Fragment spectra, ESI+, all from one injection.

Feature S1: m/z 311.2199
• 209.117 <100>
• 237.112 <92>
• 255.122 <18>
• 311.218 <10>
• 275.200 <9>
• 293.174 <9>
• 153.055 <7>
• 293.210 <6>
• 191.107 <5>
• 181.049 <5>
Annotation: The ion is C18H31O4+. Some main peaks are unassigned, so the spectrum may be mixed. Eluted at 252 s.

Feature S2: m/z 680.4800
• 495.266 <100> = C30H40O4P+
• 439.202 <57> = C26H32O4P+
• 607.389 <56> = C38H56O4P+
• 551.331 <48>
• 663.451 <33> = C42H64O4P+
• 383.140 <27> = C22H24O4P+
• 89.060 <12>
• 337.231 <9>
• 336.226 <9>
• 86.096 <9>
Annotation: Likely Tris(2,4-di-tert-butylphenyl)phosphate, CC(C)(C)c1ccc(OP(=O)(Oc2ccc(C(C)(C)C)cc2C(C)(C)C)Oc2ccc(C(C)(C)C)cc2C(C)(C)C)c(C(C)(C)C)c1 (C42H63O4P, [M+NH4]+). Class: Organic phosphoric acids and derivatives. (p = 0.82). Eluted at 396 s.
Ranked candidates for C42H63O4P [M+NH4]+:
Tris(2,4-di-tert-butylphenyl)phosphate, CC(C)(C)c1ccc(OP(=O)(Oc2ccc(C(C)(C)C)cc2C(C)(C)C)Oc2ccc(C(C)(C)C)cc2C(C)(C)C)c(C(C)(C)C)c1 82%
none of these 18%

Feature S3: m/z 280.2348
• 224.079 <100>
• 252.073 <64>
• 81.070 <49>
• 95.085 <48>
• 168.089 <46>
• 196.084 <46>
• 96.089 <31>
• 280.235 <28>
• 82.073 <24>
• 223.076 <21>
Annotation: The ion is C18H31O2+. The selected precursor is its M+1 isotope peak. Eluted at 305 s.

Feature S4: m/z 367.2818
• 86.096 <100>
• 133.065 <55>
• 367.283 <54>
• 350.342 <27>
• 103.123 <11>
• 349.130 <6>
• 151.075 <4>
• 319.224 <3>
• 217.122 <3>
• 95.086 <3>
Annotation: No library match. No formula scored well. Fragments with one fitting formula: 103.123 C5H15N2+, 86.096 C5H12N+. Possible markers: 86.096 (leucine or isoleucine immonium). Eluted at 312 s.

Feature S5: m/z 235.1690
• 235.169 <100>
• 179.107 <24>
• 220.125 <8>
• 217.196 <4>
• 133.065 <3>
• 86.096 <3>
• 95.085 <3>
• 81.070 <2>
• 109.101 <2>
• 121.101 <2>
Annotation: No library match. No formula scored well. Precursor loses C4H8 to 179.107. Fragments with one fitting formula: 121.101 C9H13+, 109.101 C8H13+, 95.085 C7H11+, 86.096 C5H12N+, 81.070 C6H9+. Eluted at 309 s.

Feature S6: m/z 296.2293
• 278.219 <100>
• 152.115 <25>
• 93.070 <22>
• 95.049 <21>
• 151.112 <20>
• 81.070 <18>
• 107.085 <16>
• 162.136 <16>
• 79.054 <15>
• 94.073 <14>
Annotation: The ion is C18H31O3+. The selected precursor is its M+1 isotope peak. Eluted at 323 s.

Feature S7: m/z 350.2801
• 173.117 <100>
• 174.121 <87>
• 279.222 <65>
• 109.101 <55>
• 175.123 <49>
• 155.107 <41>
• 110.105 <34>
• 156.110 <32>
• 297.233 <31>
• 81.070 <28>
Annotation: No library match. No formula scored well. Fragments with one fitting formula: 155.107 C9H15O2+, 109.101 C8H13+, 81.070 C6H9+. Eluted at 210 s.

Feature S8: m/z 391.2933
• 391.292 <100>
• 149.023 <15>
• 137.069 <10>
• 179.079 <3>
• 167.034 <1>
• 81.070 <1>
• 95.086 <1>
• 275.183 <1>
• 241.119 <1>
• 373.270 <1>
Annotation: The ion is C21H40N2NaO3+. Eluted at 316 s.

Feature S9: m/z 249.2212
• 249.221 <100> = precursor
• 133.065 <54>
• 151.112 <30> = C10H15O+
• 81.034 <26> = C5H5O+
• 81.070 <20> = C6H9+
• 95.049 <20> = C6H7O+
• 93.070 <12> = C7H9+
• 133.101 <11> = C10H13+
• 95.085 <11> = C7H11+
• 107.086 <11> = C8H11+
Annotation: The ion is C17H29O+. (p = 0.99). Eluted at 324 s.

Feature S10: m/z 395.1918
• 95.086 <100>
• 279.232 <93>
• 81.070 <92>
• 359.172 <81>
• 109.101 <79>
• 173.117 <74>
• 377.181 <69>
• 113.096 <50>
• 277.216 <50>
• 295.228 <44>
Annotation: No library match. Formula candidates: C18H35O5S2+ 0.13. Precursor loses H2O to 377.181, 2 H2O to 359.172. Fragments with one fitting formula: 173.117 C9H17O3+, 113.096 C7H13O+, 109.101 C8H13+, 95.086 C7H11+, 81.070 C6H9+. Eluted at 242 s.

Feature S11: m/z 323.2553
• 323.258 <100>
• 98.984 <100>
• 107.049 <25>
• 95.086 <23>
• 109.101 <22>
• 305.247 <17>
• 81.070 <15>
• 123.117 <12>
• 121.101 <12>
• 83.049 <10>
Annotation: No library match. Formula candidates: C18H36NaO3+ 0.21. Fragments with one fitting formula: 123.117 C9H15+, 121.101 C9H13+, 109.101 C8H13+, 107.049 C7H7O+, 95.086 C7H11+, 83.049 C5H7O+, 81.070 C6H9+. Eluted at 339 s.

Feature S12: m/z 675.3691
• 86.097 <100> = C5H12N+
• 675.370 <96> = precursor
• 223.108 <87> = C11H15N2O3+
• 120.081 <85> = C8H10N+
• 251.103 <70>
• 136.076 <37> = C8H10NO+
• 364.188 <25>
• 267.149 <24> = C17H19N2O+
• 562.284 <15> = C25H41N5NaO8+
• 295.144 <14>
Annotation: C31H52N6NaO9+; most likely C31H52N6O9 as [M+Na]+. No structure assigned. A better scan would help confirm this. (p = 0.79). Eluted at 171 s.

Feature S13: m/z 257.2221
• 240.196 <100> = C14H26NO2+
• 95.086 <41> = C7H11+
• 239.184 <40>
• 86.097 <37> = C5H12N+
• 81.070 <35> = C6H9+
• 121.101 <29> = C9H13+
• 221.154 <26>
• 257.224 <22> = precursor
• 239.164 <22>
• 109.101 <14> = C8H13+
Annotation: Best ion formula, uncertain: C14H29N2O2+. (p = 0.81). Eluted at 196 s.

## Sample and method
Organism or sample type: Homo sapiens
MS platform: Q Exactive
Study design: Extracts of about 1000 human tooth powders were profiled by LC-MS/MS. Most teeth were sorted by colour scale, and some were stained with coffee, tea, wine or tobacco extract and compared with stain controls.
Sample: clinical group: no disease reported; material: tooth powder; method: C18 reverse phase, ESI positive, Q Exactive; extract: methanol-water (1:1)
Data set: phase2 1000 teeth
